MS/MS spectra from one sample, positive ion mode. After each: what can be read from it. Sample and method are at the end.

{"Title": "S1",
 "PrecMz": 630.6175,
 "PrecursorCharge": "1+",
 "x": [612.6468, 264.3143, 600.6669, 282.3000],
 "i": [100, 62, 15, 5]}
The ion is C42H80NO2+. A better scan would help confirm this. Some main peaks are unassigned, so the spectrum may be mixed. It comes off at 24.5 min.

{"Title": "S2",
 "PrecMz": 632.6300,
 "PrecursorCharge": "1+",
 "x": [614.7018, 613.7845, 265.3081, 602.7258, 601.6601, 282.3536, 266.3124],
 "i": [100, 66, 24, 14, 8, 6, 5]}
Likely inorganic or metal-containing ion. Confidence 0.80. It comes off at 24.5 min.

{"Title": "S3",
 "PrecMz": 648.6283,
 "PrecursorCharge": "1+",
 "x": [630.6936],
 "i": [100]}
The ion is C42H82NO3+. A better scan would help confirm this. Some main peaks are unassigned, so the spectrum may be mixed. It comes off at 24.5 min.

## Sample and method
Sample origin: Homo sapiens
Mass spectrometer: LTQ Velos ETD
Preparation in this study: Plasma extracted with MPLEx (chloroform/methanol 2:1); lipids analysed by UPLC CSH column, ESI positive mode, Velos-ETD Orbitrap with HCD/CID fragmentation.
Material: blood plasma
Method: LC-MS/MS lipidomics, positive mode
Clinical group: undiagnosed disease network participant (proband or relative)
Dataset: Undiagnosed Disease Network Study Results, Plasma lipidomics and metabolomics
